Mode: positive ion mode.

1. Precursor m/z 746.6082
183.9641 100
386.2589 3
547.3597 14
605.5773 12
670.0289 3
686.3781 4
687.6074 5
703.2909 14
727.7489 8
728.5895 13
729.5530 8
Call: Best ion formula, uncertain: C42H85NO7P+. Class: Glycerophospholipids. RT 84.0 min.
Annotated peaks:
  183.9641 = C2H3NO7P+
  687.6074 = C41H84O5P+ (CHNO2 lost)

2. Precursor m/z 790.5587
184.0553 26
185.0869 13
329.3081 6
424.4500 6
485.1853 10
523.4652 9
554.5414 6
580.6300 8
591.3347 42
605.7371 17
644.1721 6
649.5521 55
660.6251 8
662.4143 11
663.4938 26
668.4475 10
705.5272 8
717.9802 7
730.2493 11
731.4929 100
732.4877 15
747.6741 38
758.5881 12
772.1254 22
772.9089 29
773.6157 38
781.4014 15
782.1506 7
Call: Composition C42H81NO10P+; not identified further. This scan alone may not settle the call. RT 88.5 min.

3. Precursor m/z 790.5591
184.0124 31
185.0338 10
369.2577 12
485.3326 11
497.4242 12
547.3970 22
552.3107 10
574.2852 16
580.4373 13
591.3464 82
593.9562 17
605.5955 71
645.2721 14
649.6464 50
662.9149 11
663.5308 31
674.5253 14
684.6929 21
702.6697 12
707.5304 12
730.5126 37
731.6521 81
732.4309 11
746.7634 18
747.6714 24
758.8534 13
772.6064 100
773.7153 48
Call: Best ion formula, uncertain: C42H81NO10P+. This scan alone may not settle the call. RT 85.8 min.

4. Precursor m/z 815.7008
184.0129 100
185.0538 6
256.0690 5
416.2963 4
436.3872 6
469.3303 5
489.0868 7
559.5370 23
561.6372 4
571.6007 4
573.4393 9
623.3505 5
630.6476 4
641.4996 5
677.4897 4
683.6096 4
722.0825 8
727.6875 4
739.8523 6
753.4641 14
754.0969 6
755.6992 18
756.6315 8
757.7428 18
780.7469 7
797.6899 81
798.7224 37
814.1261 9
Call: Best ion formula, uncertain: C47H96N2O6P+. RT 85.7 min.
Annotated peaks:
  573.4393 = C31H62N2O5P+
  797.6899 = C47H94N2O5P+ (H2O lost)

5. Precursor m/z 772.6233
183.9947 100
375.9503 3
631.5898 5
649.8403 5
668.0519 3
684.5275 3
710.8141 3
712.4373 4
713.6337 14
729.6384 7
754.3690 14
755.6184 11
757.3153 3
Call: Best ion formula, uncertain: C44H87NO7P+. RT 88.5 min.

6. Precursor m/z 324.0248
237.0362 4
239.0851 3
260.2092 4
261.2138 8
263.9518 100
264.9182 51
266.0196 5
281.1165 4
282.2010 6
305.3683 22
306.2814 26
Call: Likely inorganic or metal-containing ion. This scan alone may not settle the call. RT 87.8 min.

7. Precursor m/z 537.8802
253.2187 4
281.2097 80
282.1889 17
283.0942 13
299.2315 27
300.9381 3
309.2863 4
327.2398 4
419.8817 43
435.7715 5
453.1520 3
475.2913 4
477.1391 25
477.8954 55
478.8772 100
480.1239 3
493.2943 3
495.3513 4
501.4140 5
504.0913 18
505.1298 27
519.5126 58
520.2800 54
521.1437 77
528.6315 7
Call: Likely inorganic or metal-containing ion. This scan alone may not settle the call. RT 86.7 min.

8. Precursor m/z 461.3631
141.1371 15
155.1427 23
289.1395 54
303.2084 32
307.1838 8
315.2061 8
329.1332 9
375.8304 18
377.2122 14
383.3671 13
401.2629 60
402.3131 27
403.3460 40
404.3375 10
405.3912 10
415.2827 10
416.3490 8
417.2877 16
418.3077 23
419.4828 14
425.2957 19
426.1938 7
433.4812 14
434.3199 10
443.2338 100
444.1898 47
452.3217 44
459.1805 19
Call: Best ion formula, uncertain: C29H49O4+. This scan alone may not settle the call. RT 88.7 min.

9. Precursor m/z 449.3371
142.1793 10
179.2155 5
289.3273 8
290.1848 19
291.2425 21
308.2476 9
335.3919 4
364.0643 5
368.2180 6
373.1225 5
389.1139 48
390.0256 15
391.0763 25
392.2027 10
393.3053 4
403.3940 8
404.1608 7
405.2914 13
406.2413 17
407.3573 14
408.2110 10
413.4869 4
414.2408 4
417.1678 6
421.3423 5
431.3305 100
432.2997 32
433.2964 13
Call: Best ion formula, uncertain: C26H45N2O4+. RT 85.6 min.

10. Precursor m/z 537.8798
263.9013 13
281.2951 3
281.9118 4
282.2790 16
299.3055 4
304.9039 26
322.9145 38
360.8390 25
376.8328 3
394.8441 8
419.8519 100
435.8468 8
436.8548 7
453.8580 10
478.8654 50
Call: Likely inorganic or metal-containing ion. RT 84.6 min.

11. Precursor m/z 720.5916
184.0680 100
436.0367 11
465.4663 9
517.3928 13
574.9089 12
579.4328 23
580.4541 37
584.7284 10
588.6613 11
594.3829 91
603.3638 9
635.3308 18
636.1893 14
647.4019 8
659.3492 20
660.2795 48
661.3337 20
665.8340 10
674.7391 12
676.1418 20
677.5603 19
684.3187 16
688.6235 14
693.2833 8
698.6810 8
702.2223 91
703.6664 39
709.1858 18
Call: Best ion formula, uncertain: C40H83NO7P+. RT 87.0 min.

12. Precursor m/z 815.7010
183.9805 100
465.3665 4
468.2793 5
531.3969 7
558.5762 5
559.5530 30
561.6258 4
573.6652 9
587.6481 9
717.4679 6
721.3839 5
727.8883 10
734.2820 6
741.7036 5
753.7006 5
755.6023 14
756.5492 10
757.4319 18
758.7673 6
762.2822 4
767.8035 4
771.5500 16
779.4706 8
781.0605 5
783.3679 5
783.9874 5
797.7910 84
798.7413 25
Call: Best ion formula, uncertain: C47H96N2O6P+. RT 88.4 min.

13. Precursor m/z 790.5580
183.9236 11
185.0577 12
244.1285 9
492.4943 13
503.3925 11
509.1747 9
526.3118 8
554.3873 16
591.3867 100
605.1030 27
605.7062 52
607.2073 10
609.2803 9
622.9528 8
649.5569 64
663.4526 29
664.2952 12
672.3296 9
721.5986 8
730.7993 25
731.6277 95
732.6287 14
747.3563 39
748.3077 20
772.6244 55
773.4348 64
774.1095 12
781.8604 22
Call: Composition C42H81NO10P+; not identified further. This scan alone may not settle the call. RT 87.5 min.

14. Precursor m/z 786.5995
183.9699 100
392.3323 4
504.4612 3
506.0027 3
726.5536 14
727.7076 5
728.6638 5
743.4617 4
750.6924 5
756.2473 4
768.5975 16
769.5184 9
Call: Best ion formula, uncertain: C44H85NO8P+. This scan alone may not settle the call. RT 86.2 min.

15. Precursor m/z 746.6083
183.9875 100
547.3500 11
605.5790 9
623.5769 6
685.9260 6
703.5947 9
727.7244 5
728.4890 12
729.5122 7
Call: Best ion formula, uncertain: C42H85NO7P+. RT 87.0 min.

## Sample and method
Organism: Homo sapiens
Mass spectrometer: LTQ Orbitrap Velos
Preparation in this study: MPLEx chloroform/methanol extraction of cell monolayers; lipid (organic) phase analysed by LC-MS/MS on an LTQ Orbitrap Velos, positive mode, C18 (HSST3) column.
Material: cultured lung cells, lipid extract
Treatment: pandemic H1N1 influenza virus (Cal04)
Extract: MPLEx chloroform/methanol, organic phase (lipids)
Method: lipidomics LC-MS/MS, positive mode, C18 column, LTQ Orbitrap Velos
Time: 12 h
Strain: Calu-3
Title: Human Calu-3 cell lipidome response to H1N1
